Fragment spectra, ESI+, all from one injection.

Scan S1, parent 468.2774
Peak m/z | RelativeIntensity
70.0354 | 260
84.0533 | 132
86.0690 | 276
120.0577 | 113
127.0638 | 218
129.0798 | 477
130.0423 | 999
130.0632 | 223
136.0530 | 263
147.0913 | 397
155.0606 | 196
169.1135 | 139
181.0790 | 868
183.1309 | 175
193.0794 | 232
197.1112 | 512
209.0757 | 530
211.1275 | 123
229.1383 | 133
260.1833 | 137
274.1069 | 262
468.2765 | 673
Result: Low-mass fragments fit 155.0606 C10H7N2+, 147.0913 C9H11N2+. Eluted at 1.8 min.

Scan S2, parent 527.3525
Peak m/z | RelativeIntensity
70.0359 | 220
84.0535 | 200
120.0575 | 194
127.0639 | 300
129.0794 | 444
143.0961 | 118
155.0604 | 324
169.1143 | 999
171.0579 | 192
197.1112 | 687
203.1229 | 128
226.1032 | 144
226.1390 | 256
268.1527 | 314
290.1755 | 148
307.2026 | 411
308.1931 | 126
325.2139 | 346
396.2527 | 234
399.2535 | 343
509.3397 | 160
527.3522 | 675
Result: Mass differences fit H2O to 509.3397. Eluted at 1.9 min.

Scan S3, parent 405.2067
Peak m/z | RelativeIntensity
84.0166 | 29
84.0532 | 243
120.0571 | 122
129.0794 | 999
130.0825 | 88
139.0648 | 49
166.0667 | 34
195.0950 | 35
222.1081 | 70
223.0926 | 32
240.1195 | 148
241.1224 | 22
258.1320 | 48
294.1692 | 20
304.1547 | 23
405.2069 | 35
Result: Likely magnesium adduct ion: MgC14H34N2O8Na+. Confidence 0.58. Eluted at 2.0 min.

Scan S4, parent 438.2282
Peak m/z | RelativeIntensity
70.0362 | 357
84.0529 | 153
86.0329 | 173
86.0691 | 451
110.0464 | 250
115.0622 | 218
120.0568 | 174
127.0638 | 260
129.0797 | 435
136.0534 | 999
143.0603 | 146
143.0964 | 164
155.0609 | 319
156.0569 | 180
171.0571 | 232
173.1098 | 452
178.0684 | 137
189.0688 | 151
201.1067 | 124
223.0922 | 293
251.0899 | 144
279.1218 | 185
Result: Low-mass fragments fit 155.0609 C10H7N2+, 143.0603 C9H7N2+. Eluted at 2.2 min.

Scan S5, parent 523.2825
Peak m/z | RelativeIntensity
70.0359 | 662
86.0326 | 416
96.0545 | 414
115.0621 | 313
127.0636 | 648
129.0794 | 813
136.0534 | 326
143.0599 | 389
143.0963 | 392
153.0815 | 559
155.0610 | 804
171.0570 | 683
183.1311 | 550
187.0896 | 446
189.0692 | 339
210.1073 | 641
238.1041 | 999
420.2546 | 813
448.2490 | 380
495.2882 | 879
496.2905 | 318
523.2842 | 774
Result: Mass differences fit C2H5NO2 to 448.2490. Low-mass fragments fit 143.0599 C9H7N2+. Eluted at 2.3 min.

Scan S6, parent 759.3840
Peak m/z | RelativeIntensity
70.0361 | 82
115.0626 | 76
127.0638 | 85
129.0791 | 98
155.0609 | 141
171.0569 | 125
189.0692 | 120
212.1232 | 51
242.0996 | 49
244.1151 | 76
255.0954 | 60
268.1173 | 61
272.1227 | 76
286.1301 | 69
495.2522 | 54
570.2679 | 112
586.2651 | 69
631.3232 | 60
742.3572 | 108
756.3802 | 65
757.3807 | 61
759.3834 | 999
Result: Mass differences fit NH3 to 742.3572. Low-mass fragments fit 155.0609 C10H7N2+. Eluted at 2.3 min.

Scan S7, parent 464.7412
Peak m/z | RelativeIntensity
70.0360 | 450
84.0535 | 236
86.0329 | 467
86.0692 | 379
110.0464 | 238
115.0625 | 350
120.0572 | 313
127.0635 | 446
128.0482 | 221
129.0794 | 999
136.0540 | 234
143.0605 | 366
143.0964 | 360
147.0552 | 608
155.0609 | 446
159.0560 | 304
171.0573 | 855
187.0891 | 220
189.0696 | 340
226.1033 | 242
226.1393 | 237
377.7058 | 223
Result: Low-mass fragments fit 155.0609 C10H7N2+, 143.0605 C9H7N2+. Eluted at 2.4 min.

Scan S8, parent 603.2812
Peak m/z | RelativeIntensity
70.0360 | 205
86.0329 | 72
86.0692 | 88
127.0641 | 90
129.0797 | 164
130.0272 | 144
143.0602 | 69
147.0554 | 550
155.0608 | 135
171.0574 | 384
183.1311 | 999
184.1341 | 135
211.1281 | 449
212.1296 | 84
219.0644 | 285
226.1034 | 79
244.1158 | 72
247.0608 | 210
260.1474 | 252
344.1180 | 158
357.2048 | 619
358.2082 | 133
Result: Low-mass fragments fit 155.0608 C10H7N2+, 143.0602 C9H7N2+. Eluted at 2.6 min.

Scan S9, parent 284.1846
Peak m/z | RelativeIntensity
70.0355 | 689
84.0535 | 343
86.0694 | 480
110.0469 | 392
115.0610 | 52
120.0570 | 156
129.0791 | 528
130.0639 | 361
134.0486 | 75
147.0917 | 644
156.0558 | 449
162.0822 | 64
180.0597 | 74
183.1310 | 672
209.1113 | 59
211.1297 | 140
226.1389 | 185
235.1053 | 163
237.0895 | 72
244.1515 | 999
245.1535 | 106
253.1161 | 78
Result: Low-mass fragments fit 147.0917 C9H11N2+. Eluted at 2.6 min.

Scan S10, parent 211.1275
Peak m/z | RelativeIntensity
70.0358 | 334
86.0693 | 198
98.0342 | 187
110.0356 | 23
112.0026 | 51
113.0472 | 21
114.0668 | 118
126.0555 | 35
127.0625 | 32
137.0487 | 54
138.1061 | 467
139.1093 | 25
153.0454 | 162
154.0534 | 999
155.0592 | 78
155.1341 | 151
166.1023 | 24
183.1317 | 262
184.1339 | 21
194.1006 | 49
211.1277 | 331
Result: Mass differences fit CO to 183.1317. Eluted at 2.6 min.

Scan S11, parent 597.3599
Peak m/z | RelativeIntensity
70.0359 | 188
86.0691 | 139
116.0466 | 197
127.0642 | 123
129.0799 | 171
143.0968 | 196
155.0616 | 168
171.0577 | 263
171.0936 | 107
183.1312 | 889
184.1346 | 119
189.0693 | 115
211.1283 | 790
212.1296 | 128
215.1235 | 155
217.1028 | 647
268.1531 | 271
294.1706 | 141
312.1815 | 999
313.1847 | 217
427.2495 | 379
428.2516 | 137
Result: Not annotated. Eluted at 2.7 min.

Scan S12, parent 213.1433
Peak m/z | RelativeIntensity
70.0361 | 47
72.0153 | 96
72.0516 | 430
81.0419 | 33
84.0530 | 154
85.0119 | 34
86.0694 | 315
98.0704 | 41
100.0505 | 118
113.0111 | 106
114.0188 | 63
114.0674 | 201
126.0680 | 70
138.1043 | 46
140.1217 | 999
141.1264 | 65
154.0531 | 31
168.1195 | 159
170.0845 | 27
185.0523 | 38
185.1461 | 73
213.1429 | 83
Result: No confident match or formula. Eluted at 3.0 min.

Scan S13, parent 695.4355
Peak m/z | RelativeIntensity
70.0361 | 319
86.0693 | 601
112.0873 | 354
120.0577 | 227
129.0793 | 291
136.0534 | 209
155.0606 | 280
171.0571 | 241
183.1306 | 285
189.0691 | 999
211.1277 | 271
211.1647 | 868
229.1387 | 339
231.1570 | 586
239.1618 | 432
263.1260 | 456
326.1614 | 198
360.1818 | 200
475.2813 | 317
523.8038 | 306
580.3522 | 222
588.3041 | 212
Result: Low-mass fragments fit 155.0606 C10H7N2+, 112.0873 C5H10N3+. Eluted at 3.9 min.

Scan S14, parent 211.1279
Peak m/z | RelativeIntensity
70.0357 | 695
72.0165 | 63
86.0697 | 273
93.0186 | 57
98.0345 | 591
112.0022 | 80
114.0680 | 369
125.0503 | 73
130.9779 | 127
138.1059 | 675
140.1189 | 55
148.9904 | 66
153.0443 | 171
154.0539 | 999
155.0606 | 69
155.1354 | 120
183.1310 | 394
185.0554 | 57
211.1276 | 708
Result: Low-mass fragments fit 98.0345 C3H4N3O+. Eluted at 3.9 min.

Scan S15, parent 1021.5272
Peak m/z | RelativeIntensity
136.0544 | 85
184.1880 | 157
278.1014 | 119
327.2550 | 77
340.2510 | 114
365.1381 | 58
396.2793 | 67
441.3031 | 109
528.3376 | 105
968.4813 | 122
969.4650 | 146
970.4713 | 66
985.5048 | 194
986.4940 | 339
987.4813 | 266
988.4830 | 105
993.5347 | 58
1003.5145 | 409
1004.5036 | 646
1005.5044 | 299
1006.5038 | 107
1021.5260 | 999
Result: Mass differences fit H2O to 1003.5145, 2 H2O to 985.5048. Eluted at 4.0 min.

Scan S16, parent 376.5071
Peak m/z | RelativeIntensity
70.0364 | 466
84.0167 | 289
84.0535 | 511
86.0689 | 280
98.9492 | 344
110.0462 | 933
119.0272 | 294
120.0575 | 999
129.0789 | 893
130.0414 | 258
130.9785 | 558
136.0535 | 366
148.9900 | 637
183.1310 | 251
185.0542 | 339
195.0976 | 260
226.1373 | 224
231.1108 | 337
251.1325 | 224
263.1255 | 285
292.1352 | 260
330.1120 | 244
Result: Reads as inorganic or metal-containing ion. A better scan would help confirm this. Confidence 0.78. Eluted at 4.1 min.

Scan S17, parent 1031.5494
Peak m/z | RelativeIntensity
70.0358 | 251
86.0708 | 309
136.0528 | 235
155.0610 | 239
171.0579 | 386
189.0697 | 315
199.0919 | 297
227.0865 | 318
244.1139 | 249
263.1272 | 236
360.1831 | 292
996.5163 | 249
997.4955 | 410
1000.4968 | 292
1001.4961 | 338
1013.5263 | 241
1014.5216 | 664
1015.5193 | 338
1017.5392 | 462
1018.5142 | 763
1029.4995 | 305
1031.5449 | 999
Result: Mass differences fit NH3 to 1014.5216. Low-mass fragments fit 86.0708 C3H8N3+. Eluted at 4.1 min.

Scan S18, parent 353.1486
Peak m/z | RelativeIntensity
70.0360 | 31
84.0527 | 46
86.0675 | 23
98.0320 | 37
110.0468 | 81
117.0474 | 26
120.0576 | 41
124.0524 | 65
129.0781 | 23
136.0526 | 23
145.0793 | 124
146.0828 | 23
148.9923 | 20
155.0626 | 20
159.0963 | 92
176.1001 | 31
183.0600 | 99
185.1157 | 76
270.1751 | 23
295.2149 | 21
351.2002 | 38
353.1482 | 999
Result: Ion formula probably C18H22N2NaO4+. A better scan would help confirm this. Eluted at 4.2 min.

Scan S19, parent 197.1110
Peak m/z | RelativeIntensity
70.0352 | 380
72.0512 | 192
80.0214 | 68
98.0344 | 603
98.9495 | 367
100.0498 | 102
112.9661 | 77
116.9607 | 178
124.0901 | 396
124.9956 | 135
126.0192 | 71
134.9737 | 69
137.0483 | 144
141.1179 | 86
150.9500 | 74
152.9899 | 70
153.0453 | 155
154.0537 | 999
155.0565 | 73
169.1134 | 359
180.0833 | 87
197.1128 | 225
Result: No confident match or formula. Eluted at 4.3 min.

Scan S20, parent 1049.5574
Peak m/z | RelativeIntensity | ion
70.0346 | 97 | 
136.0534 | 217 | 
189.0672 | 124 | 
212.2210 | 184 | 
227.0851 | 110 | 
278.1003 | 121 | C10H12N7O3+
365.1397 | 105 | C23H17N4O+
368.2831 | 102 | C24H36N2O+•
424.3146 | 108 | C19H38N9O2+
469.3356 | 198 | 
556.3626 | 126 | 
996.5110 | 114 | C54H66N11O8+
997.4971 | 168 | 
998.4949 | 97 | 
1013.5379 | 252 | C54H69N12O8+
1014.5217 | 264 | C54H68N11O9+
1015.5041 | 295 | 
1016.5082 | 141 | 
1031.5486 | 323 | C54H71N12O9+
1032.5387 | 599 | 
1033.5385 | 339 | C54H71N11O10+•
1049.5547 | 999 | C54H73N12O10+ precursor
Result: Ion formula probably C54H73N12O10+. A better scan would help confirm this. Confidence 0.78. Eluted at 4.4 min.

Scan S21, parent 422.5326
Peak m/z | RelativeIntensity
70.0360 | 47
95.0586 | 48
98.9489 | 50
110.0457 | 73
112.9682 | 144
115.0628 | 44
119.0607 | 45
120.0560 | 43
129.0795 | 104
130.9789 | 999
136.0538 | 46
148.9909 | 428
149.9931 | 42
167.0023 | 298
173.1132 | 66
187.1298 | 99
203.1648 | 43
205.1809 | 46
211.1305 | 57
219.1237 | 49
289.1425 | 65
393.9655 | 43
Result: Reads as inorganic or metal-containing ion. Confidence 0.80. Eluted at 4.4 min.

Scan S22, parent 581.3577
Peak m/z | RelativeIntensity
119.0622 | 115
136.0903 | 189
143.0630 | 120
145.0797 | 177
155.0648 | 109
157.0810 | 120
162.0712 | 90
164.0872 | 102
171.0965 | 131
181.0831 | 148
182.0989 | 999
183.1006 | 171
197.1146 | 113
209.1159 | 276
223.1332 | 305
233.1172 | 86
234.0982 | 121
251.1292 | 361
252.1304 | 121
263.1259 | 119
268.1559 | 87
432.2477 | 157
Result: Unknown. Eluted at 4.5 min.

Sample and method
Organism or sample type: Staphylococcus sp.
Mass spectrometer: impact HD
Study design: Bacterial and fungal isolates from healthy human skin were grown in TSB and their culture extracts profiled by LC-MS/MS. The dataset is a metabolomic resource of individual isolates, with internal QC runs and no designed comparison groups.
Extract: SPE HLB, 100% MeOH elution
Material: culture extract of skin isolate
Setting: human skin isolate
Medium: TSB
Project: Human Skin Microbiome Isolates
Accession: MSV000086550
